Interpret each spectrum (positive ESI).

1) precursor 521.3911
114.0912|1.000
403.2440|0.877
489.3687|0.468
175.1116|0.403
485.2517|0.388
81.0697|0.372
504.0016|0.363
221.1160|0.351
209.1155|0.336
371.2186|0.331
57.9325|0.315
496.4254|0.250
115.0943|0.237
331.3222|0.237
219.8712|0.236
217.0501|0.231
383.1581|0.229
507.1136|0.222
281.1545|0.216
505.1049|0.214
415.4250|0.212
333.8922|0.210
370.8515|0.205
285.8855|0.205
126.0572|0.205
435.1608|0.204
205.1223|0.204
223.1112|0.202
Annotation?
Fragments with one fitting formula: 114.0912 C6H12NO+, 81.0697 C6H9+. Formula: undetermined. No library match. RT 9.7 min.

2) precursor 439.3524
257.1857|1.000 [C13H25N2O3+]
146.1173|0.808 [C7H16NO2+]
208.1329|0.791 [C12H18NO2+]
239.1752|0.670 [C13H23N2O2+]
240.1589|0.330 [C13H22NO3+]
112.0755|0.239 [C6H10NO+]
114.0910|0.237 [C6H12NO+]
210.1485|0.100 [C12H20NO2+]
431.9973|0.093
225.1599|0.070
95.0484|0.063 [C6H7O+]
129.0901|0.058 [C7H13O2+]
237.1115|0.058 [C13H17O4+]
210.1841|0.042 [C13H24NO+]
105.0326|0.040 [C7H5O+]
What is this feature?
Likely formula C25H46N2O4 ([M+H]+, ion C25H47N2O4+). RT 9.7 min.

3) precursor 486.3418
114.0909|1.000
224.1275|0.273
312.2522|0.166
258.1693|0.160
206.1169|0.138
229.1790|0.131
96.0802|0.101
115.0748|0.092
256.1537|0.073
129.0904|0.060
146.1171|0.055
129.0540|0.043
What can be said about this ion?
Formula candidates: C26H48NO7+ 0.82. If C26H48NO7+: peaks explained: 312.2522 C18H34NO3+, 258.1693 C13H24NO4+, 256.1537 C13H22NO4+, 229.1790 C13H25O3+, 224.1275 C12H18NO3+, 206.1169 C12H16NO2+, 129.0904 C7H13O2+, 129.0540 C6H9O3+, 115.0748 C6H11O2+. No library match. RT 9.7 min.

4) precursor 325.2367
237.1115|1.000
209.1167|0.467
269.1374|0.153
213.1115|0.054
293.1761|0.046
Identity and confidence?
Tentative composition C19H33O4+. This spectrum alone may not be enough to confirm it. Much of the strong signal is not assigned to this ion. RT 10.0 min.

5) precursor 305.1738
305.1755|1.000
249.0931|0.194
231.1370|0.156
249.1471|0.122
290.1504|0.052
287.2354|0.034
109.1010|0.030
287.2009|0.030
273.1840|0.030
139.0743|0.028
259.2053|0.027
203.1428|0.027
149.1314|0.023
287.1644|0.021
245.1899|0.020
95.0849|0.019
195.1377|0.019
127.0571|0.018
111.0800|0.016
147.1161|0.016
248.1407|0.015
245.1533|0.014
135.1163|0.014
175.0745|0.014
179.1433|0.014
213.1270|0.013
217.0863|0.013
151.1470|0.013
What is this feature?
Fragments with one fitting formula: 151.1470 C11H19+, 149.1314 C11H17+, 147.1161 C11H15+, 135.1163 C10H15+, 111.0800 C7H11O+, 109.1010 C8H13+, 95.0849 C7H11+. Formula: undetermined. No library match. RT 10.1 min.

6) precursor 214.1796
196.1690|1.000 [C12H22NO+ (H2O lost)]
214.1800|0.543 [C12H24NO2+ precursor]
161.1317|0.225 [C12H17+ (2 H2O + NH3 lost)]
158.0256|0.148
95.0846|0.143 [C7H11+]
112.0745|0.137 [C6H10NO+]
211.0523|0.122
140.9995|0.111
179.1414|0.086 [C12H19O+ (H2O + NH3 lost)]
130.0848|0.075 [C6H12NO2+ (C6H12 lost)]
129.1703|0.047
158.1028|0.044
51.0665|0.040
Annotation?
Tentative composition C12H24NO2+. RT 10.2 min.

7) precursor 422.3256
153.0903|1.000 [C9H13O2+]
209.1528|0.591 [C13H21O2+]
114.0902|0.259 [C6H12NO+]
89.0589|0.232
133.0860|0.198
390.3007|0.123
214.1786|0.118 [C12H24NO2+]
71.0853|0.115 [C5H11+]
210.1839|0.102 [C13H24NO+]
161.1309|0.101 [C12H17+]
404.3527|0.097
337.1952|0.096
196.2058|0.078 [C13H26N+]
388.9140|0.071
226.1786|0.063 [C13H24NO2+]
95.0847|0.056 [C7H11+]
411.4026|0.055
85.1005|0.053 [C6H13+]
137.0956|0.053 [C9H13O+]
165.1259|0.047 [C11H17O+]
63.9427|0.045
Which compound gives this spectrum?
Tentative composition C25H44NO4+. RT 10.3 min.
Structure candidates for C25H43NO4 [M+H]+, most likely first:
  CNC(=O)CCC(C)C1CCC2C3C(O)CC4CC(O)CCC4(C)C3CC(O)C12C, p=14%
  none of these, p=86%

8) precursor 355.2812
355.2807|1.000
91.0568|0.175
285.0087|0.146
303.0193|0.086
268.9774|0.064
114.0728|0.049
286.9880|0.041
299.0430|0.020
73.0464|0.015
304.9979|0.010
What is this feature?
Ion formula C19H40NaO4+; adduct and structure open. This ion alone may not settle the call. RT 10.3 min.

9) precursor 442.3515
114.0907|1.000 [C6H12NO+]
258.1696|0.325 [C13H24NO4+]
226.1797|0.232 [C13H24NO2+]
432.0006|0.209
433.0038|0.177
167.1413|0.121
212.1631|0.114 [C12H22NO2+]
242.1732|0.087 [C13H24NO3+]
149.1310|0.070 [C11H17+]
244.8878|0.069
182.8407|0.069
245.1758|0.067
232.8440|0.065
109.9631|0.064
123.9105|0.061
194.8220|0.060
106.9275|0.060
163.1470|0.059 [C12H19+]
205.1650|0.057
67.0443|0.056
What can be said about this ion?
Tentative composition C25H48NO5+. RT 10.3 min.
Structure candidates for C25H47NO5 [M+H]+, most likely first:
  6-[(18-methoxy-18-oxooctadecanoyl)amino]hexanoic acid, COC(=O)CCCCCCCCCCCCCCCCC(=O)NCCCCCC(=O)O, p=38%
  none of these, p=62%

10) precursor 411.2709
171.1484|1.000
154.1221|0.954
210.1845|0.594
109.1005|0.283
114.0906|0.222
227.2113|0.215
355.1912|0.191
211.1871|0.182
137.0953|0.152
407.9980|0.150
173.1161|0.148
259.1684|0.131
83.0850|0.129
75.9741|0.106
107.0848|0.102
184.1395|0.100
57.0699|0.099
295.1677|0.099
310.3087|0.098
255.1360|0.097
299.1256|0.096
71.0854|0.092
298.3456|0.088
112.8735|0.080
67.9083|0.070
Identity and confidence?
Fragments with one fitting formula: 171.1484 C9H19N2O+, 154.1221 C9H16NO+, 137.0953 C9H13O+, 114.0906 C6H12NO+, 109.1005 C8H13+, 107.0848 C8H11+, 83.0850 C6H11+, 71.0854 C5H11+, 57.0699 C4H9+. Formula: undetermined. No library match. RT 10.4 min.

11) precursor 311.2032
255.1405|1.000 [C14H23O2S+ (C4H8 lost)]
173.0624|0.447 [C8H13O2S+]
195.1372|0.304 [C12H19O2+]
139.0749|0.212 [C8H11O2+]
151.1476|0.099 [C11H19+]
109.1006|0.081 [C8H13+]
229.1251|0.080 [C12H21O2S+ (C6H10 lost)]
149.1318|0.072 [C11H17+]
237.1297|0.070 [C14H21OS+ (C4H10O lost)]
167.1420|0.062 [C11H19O+]
83.0849|0.054 [C6H11+]
221.1525|0.045 [C14H21O2+ (C4H10S lost)]
161.0954|0.045 [C11H13O+]
What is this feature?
Tentative composition C18H31O2S+. RT 10.5 min.

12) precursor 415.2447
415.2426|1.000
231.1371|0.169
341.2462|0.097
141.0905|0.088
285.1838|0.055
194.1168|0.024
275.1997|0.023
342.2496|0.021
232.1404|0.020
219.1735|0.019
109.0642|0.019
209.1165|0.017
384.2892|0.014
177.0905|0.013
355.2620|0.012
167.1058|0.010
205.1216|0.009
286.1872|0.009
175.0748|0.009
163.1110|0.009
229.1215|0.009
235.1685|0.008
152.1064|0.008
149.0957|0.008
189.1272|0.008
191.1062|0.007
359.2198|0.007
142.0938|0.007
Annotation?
Fragments with one fitting formula: 163.1110 C11H15O+, 141.0905 C8H13O2+, 109.0642 C7H9O+. Formula: undetermined. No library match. RT 10.6 min.

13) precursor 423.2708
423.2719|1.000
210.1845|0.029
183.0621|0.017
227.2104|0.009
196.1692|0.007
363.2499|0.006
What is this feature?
Tentative composition C22H40NaO6+. A better scan would help confirm this. RT 10.6 min.

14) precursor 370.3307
114.0909|1.000 [C6H12NO+]
286.2734|0.144 [C17H36NO2+ (C5H8O lost)]
127.1114|0.109 [C8H15O+]
226.2163|0.055 [C14H28NO+]
Identity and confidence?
[M+H]+ of C22H43NO3; a weak lead is 6-(hexadecanoylamino)hexanoic acid, CCCCCCCCCCCCCCCC(=O)NCCCCCC(=O)O or something close to it. Likely class: Fatty Acyls. RT 10.8 min.
Structure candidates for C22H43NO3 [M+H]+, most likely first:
  6-(hexadecanoylamino)hexanoic acid, CCCCCCCCCCCCCCCC(=O)NCCCCCC(=O)O, p=51%
  none of these, p=49%

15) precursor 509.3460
237.1112|1.000 [C13H17O4+]
293.1742|0.173 [C17H25O4+]
209.1163|0.156 [C12H17O3+]
255.1218|0.133 [C13H19O5+]
111.1163|0.132 [C8H15+]
311.1838|0.076 [C17H27O5+]
What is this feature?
Tentative composition C29H49O7+. RT 10.8 min.

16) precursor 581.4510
194.1170|1.000 [C11H16NO2+]
226.1432|0.606 [C12H20NO3+]
152.1065|0.156 [C9H14NO+]
229.1416|0.102 [C12H21O4+]
114.0904|0.101 [C6H12NO+]
176.1056|0.085 [C11H14NO+]
382.2117|0.076
233.1518|0.065 [C15H21O2+]
230.1460|0.064
135.1154|0.060 [C10H15+]
369.2445|0.045
302.2228|0.043
153.0904|0.042 [C9H13O2+]
167.0541|0.041 [C5H11O6+]
283.0714|0.041
53.9215|0.041
134.9982|0.040
What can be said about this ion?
Tentative composition C33H61N2O6+. RT 10.8 min.

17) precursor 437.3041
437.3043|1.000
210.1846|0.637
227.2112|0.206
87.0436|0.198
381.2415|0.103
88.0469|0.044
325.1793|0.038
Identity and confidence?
Neutral losses: C4H8 to 381.2415. Fragments with one fitting formula: 87.0436 C4H7O2+. Formula: undetermined. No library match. RT 10.9 min.

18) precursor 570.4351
114.0908|1.000 [C6H12NO+]
258.1691|0.414 [C13H24NO4+]
146.1170|0.133 [C7H16NO2+]
224.1277|0.046 [C12H18NO3+]
Annotation?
Tentative composition C32H60NO7+. RT 10.9 min.

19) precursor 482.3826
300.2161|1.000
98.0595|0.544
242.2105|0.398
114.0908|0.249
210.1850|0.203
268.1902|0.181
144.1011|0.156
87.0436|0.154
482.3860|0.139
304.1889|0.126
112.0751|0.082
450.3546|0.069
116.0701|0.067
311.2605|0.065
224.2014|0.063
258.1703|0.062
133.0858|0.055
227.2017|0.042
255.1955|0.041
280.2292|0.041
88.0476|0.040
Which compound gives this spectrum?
Formula candidates: C28H52NO5+ 0.85. If C28H52NO5+: fragment formulas: 450.3546 C27H48NO4+, 300.2161 C16H30NO4+, 268.1902 C15H26NO3+, 255.1955 C15H27O3+, 242.2105 C14H28NO2+, 210.1850 C13H24NO+, 144.1011 C7H14NO2+, 116.0701 C5H10NO2+, 114.0908 C6H12NO+, 112.0751 C6H10NO+, 98.0595 C5H8NO+, 87.0436 C4H7O2+. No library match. RT 10.9 min.

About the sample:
Source given for the study: environmental samples
Instrument: Q Exactive
Material: deep seawater dissolved organic matter
Setting: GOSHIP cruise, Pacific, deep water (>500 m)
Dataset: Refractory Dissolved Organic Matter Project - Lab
